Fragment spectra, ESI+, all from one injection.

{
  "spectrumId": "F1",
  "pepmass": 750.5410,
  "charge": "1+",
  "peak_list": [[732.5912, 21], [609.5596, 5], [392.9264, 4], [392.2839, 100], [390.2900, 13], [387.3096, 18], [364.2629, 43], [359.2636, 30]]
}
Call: Ion formula probably C43H77NO7P+. Retention 45.2 min.

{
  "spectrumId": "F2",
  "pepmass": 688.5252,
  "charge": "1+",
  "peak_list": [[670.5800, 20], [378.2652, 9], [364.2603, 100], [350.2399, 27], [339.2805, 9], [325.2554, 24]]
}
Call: Ion formula probably C38H75NO7P+. Retention 45.4 min.

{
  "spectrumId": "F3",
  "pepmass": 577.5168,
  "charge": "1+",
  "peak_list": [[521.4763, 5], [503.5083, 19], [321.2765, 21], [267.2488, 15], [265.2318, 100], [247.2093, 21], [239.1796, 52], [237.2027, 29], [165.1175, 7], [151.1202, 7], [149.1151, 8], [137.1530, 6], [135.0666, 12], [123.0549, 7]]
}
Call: Composition C37H69O4+; not identified further. This scan alone may not settle the call. Retention 45.5 min.

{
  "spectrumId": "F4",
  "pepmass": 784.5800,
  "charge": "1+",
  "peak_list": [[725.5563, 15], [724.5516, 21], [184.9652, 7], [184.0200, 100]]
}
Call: Ion formula probably C44H83NO8P+. This scan alone may not settle the call. Retention 45.5 min.

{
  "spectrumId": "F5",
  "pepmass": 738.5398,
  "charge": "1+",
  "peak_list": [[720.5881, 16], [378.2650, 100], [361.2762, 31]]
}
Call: Ion formula probably C42H77NO7P+. Class: Glycerophospholipids. Retention 45.6 min.

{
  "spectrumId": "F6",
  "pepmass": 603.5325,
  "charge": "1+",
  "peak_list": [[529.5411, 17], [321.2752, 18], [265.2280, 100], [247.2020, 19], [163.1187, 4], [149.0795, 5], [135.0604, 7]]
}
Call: Ion formula probably C39H71O4+. Some main peaks are unassigned, so the spectrum may be mixed. Retention 45.7 min.

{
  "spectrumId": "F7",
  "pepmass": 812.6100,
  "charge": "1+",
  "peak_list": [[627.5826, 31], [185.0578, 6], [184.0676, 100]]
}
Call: Ion formula probably C46H87NO8P+. Some main peaks are unassigned, so the spectrum may be mixed. Retention 45.9 min.

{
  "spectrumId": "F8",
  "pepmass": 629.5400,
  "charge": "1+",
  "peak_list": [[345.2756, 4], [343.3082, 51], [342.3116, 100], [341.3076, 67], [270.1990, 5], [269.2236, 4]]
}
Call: Ion formula probably C41H71O4+. What was isolated is the M+2 isotope of that ion. Retention 46.0 min.

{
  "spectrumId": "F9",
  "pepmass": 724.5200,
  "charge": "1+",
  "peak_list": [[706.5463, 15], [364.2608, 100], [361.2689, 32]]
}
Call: Ion formula probably C41H75NO7P+. Retention 46.1 min.

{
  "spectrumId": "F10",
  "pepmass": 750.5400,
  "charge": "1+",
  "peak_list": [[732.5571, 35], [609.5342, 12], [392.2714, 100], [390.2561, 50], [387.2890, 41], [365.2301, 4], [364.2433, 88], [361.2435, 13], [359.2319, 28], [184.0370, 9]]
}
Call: Ion formula probably C43H77NO7P+. Retention 46.3 min.

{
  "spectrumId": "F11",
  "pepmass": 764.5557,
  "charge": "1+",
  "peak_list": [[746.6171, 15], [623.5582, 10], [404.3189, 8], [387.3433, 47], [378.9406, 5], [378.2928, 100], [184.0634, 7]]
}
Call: A weak lead: PC 36:4, C44H80NO8P, [M+H-H2O]+. Retention 46.5 min.

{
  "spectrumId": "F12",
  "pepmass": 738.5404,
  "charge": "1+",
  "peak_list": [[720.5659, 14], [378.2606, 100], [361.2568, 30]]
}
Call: Composition C42H77NO7P+; not identified further. This scan alone may not settle the call. Retention 46.7 min.

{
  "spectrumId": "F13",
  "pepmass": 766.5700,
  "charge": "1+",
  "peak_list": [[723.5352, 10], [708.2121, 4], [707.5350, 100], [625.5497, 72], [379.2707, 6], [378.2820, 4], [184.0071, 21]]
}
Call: Ion formula probably C44H81NO7P+. This scan alone may not settle the call. Retention 46.7 min.

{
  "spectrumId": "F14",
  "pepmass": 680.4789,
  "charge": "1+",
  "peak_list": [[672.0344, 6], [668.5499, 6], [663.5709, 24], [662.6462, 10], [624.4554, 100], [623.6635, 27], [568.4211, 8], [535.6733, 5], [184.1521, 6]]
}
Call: Ion formula probably C42H67NO4P+. Another ion of the same compound would help confirm this. Retention 46.9 min.

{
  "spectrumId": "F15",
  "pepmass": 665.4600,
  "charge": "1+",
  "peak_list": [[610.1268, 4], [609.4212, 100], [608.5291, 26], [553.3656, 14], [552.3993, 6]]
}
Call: Tentatively Tris(2,4-di-tert-butylphenyl)phosphate, CC(C)(C)c1ccc(OP(=O)(Oc2ccc(C(C)(C)C)cc2C(C)(C)C)Oc2ccc(C(C)(C)C)cc2C(C)(C)C)c(C(C)(C)C)c1 (C42H63O4P, [M+H]+). What was isolated is the M+2 isotope of that ion. Retention 47.0 min.

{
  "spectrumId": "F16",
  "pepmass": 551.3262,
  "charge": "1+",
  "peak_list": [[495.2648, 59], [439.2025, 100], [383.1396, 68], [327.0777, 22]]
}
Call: Neutral losses: C4H8 to 495.2648. [M+H]+ of C34H47O4P; a weak lead is bis(2,4-ditert-butylphenyl) phenyl phosphate, CC(C)(C)c1ccc(OP(=O)(Oc2ccccc2)Oc2ccc(C(C)(C)C)cc2C(C)(C)C)c(C(C)(C)C)c1 or something close to it. Retention 47.1 min.
Candidates for C34H47O4P [M+H]+, with the chance of each: bis(2,4-ditert-butylphenyl) phenyl phosphate, CC(C)(C)c1ccc(OP(=O)(Oc2ccccc2)Oc2ccc(C(C)(C)C)cc2C(C)(C)C)c(C(C)(C)C)c1 (0.34); not listed (0.66)

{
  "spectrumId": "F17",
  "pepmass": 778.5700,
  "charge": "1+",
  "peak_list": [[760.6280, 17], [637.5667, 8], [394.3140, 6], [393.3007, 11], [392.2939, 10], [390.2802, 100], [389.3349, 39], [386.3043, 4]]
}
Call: Composition C45H81NO7P+; not identified further. This scan alone may not settle the call. Retention 47.1 min.

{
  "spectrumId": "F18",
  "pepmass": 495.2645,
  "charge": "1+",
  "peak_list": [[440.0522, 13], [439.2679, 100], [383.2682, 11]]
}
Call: Composition C30H40O4P+; not identified further. This scan alone may not settle the call. Some main peaks are unassigned, so the spectrum may be mixed. Retention 47.2 min.

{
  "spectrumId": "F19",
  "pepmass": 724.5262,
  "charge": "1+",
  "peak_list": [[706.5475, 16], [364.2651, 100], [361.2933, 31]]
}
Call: Ion formula probably C41H75NO7P+. This scan alone may not settle the call. Retention 47.2 min.

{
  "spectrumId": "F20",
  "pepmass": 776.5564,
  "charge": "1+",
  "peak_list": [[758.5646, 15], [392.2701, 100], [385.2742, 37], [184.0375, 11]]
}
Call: Ion formula probably C45H79NO7P+. This scan alone may not settle the call. Retention 47.3 min.

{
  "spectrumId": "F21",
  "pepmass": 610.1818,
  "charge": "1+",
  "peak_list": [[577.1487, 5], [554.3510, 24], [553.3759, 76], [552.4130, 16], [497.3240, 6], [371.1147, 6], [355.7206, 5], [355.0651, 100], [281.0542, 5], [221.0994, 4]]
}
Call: Likely siloxane background ion. This scan alone may not settle the call. Retention 47.3 min.

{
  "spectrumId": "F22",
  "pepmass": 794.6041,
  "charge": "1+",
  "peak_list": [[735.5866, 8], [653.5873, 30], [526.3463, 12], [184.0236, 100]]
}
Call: Neutral losses: C2H8NO4P to 653.5873. Ion formula probably C46H85NO7P+. This scan alone may not settle the call. Retention 47.5 min.

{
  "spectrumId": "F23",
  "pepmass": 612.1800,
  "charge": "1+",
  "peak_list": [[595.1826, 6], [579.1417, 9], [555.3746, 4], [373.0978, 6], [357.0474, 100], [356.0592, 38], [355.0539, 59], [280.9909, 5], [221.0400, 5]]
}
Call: Likely siloxane background ion. This scan alone may not settle the call. Retention 47.6 min.

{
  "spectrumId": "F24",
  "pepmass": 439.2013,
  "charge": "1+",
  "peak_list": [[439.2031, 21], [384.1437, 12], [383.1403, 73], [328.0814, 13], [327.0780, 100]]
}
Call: Neutral losses: C4H8 to 383.1403. Likely formula C26H31O4P ([M+H]+, ion C26H32O4P+). Retention 47.6 min.
Candidates for C26H31O4P [M+H]+, with the chance of each: bis(4-tert-butylphenyl) phenyl phosphate, CC(C)(C)c1ccc(OP(=O)(Oc2ccccc2)Oc2ccc(C(C)(C)C)cc2)cc1 (0.30); bis(2-tert-butylphenyl) phenyl phosphate, CC(C)(C)c1ccccc1OP(=O)(Oc1ccccc1)Oc1ccccc1C(C)(C)C (0.12); (2,4-ditert-butylphenyl) diphenyl phosphate, CC(C)(C)c1ccc(OP(=O)(Oc2ccccc2)Oc2ccccc2)c(C(C)(C)C)c1 (0.03); not listed (0.55)

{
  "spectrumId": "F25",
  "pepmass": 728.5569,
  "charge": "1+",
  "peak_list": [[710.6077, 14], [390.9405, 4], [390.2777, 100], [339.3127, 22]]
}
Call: Ion formula probably C41H79NO7P+. This scan alone may not settle the call. Retention 47.9 min.

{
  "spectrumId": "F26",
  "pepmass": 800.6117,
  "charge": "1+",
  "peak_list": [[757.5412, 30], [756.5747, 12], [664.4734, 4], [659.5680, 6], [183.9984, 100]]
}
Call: Ion formula probably C45H87NO8P+. This scan alone may not settle the call. Some main peaks are unassigned, so the spectrum may be mixed. Retention 48.0 min.

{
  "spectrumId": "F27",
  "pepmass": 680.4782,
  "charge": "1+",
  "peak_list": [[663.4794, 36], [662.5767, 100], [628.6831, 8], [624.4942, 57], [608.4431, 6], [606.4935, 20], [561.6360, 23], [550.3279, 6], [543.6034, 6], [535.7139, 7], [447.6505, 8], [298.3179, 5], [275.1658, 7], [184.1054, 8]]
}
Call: Ion formula probably C42H67NO4P+. Another ion of the same compound would help confirm this. Retention 48.0 min.

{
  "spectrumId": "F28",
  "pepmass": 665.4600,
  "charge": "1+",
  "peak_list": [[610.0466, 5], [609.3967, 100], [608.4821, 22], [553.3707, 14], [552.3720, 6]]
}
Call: Neutral losses: C4H8 to 609.3967. Ion formula probably C42H64O4P+. What was isolated is the M+2 isotope of that ion. Retention 48.0 min.

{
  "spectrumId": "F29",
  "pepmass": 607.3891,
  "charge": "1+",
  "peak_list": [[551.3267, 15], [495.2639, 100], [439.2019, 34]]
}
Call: Neutral losses: C4H8 to 551.3267. Likely formula C38H55O4P ([M+H]+, ion C38H56O4P+). Retention 48.0 min.
Candidates for C38H55O4P [M+H]+, with the chance of each: CC(C)(C)c1ccc(OP(=O)(Oc2ccc(C(C)(C)C)cc2C(C)(C)C)Oc2ccc(C(C)(C)C)cc2C(C)(C)C)cc1 (in silico) (0.16); (2-tert-butylphenyl) bis(2,4-ditert-butylphenyl) phosphate, CC(C)(C)c1ccc(OP(=O)(Oc2ccccc2C(C)(C)C)Oc2ccc(C(C)(C)C)cc2C(C)(C)C)c(C(C)(C)C)c1 (0.04); not listed (0.80)

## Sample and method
Source: Homo sapiens
Mass spectrometer: LTQ Orbitrap Velos
Preparation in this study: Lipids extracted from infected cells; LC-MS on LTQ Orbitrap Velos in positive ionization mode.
Time: 36 h post-infection
Treatment: icSARS-CoV infection
Material: cells
Method: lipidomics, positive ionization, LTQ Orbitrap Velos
Strain: 2B4
Dose: MOI 5
Dataset: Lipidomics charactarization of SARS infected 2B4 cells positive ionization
Tags: proteomics
MassIVE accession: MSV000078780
